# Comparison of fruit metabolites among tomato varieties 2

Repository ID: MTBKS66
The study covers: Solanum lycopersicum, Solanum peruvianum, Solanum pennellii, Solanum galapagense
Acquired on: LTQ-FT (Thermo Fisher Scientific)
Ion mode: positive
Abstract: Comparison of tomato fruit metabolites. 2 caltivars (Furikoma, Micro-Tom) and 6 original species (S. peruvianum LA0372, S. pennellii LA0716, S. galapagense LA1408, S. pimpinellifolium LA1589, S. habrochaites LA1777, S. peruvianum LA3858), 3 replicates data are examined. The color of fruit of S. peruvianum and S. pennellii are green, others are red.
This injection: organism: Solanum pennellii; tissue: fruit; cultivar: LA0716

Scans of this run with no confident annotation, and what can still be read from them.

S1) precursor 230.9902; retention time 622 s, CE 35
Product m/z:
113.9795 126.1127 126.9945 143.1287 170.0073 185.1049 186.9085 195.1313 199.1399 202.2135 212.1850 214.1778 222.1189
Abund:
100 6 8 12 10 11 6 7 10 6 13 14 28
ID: Tentative composition C6H8KO7+. Another ion of the same compound would help confirm this. Some main peaks are unassigned, so the spectrum may be mixed.

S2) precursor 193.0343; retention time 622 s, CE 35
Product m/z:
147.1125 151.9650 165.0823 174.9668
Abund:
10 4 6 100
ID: Tentative composition C6H9O7+. A better scan would help confirm this. Some main peaks are unassigned, so the spectrum may be mixed.

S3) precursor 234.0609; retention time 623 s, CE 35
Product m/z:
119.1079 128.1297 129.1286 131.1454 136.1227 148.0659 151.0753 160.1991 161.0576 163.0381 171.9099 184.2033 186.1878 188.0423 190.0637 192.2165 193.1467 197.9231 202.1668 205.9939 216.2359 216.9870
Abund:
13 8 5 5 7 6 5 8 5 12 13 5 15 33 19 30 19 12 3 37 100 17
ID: Tentative composition C8H12NO7+. Another ion of the same compound would help confirm this. Some main peaks are unassigned, so the spectrum may be mixed.

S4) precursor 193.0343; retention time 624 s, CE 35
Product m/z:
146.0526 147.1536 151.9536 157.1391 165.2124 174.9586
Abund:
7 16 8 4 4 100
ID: Reads as inorganic or metal-containing ion. A better scan would help confirm this.

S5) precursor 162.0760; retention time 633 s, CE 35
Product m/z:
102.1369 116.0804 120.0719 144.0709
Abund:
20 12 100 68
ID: Tentative composition C6H12NO4+. A better scan would help confirm this. Some main peaks are unassigned, so the spectrum may be mixed.

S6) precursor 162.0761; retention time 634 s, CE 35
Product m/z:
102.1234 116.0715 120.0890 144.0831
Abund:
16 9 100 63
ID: Tentative composition C6H12NO4+. A better scan would help confirm this. Some main peaks are unassigned, so the spectrum may be mixed.

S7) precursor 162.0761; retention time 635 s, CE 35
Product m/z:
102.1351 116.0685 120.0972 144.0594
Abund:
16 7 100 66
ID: Tentative composition C6H12NO4+. Some main peaks are unassigned, so the spectrum may be mixed.

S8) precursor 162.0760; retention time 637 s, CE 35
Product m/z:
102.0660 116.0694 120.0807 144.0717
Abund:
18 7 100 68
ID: Tentative composition C6H12NO4+. A better scan would help confirm this. Some main peaks are unassigned, so the spectrum may be mixed.

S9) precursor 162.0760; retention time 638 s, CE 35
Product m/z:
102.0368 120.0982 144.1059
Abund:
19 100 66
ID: Tentative composition C6H12NO4+. A better scan would help confirm this. Some main peaks are unassigned, so the spectrum may be mixed.

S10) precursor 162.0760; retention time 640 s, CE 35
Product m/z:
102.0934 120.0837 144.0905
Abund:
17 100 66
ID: Tentative composition C6H12NO4+. A better scan would help confirm this. Some main peaks are unassigned, so the spectrum may be mixed.

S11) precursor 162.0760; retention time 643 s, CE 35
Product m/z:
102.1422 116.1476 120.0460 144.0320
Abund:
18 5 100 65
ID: Tentative composition C6H12NO4+. A better scan would help confirm this. Some main peaks are unassigned, so the spectrum may be mixed.

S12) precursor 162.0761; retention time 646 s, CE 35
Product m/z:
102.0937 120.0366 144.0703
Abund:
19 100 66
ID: Tentative composition C6H12NO4+. Some main peaks are unassigned, so the spectrum may be mixed.

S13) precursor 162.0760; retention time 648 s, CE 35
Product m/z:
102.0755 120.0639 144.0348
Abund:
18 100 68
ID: Tentative composition C6H12NO4+. Some main peaks are unassigned, so the spectrum may be mixed.

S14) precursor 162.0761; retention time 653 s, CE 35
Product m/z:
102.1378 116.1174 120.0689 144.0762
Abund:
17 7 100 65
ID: Tentative composition C6H12NO4+. A better scan would help confirm this. Some main peaks are unassigned, so the spectrum may be mixed.

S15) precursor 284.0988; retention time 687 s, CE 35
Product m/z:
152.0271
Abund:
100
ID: Tentative composition C10H14N5O5+. A better scan would help confirm this. Some main peaks are unassigned, so the spectrum may be mixed.

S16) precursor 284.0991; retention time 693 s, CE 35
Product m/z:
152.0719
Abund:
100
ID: Tentative composition C10H14N5O5+. A better scan would help confirm this.
Structure candidates for C10H13N5O5 [M+H]+, most likely first: Guanosine, Nc1nc2c(ncn2C2OC(CO)C(O)C2O)c(=O)[nH]1: 21% | Crotonoside, Nc1nc(O)nc2c1ncn2C1OC(CO)C(O)C1O: 3% | none of these: 76%

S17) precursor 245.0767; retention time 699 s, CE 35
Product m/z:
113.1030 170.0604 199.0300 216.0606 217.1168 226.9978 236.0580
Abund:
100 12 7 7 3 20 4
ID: The ion is C9H13N2O6+. A better scan would help confirm this. Some main peaks are unassigned, so the spectrum may be mixed.

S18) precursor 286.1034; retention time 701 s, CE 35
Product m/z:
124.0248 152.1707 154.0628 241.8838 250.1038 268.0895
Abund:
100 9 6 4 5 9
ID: Tentative composition C11H16N3O6+. Another ion of the same compound would help confirm this.

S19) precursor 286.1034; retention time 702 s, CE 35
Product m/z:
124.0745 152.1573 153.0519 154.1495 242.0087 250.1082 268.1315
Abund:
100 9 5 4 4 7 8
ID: Tentative composition C11H16N3O6+. Another ion of the same compound would help confirm this.

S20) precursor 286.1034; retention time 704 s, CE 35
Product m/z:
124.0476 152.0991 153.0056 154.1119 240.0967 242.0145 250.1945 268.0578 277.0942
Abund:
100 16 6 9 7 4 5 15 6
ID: Tentative composition C11H16N3O6+. Another ion of the same compound would help confirm this.

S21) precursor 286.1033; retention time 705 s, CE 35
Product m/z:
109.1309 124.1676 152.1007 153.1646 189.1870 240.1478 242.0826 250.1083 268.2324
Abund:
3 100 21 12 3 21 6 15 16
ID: Tentative composition C11H16N3O6+. Another ion of the same compound would help confirm this. Some main peaks are unassigned, so the spectrum may be mixed.

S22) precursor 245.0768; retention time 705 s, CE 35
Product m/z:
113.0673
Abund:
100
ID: The ion is C9H13N2O6+. A better scan would help confirm this.
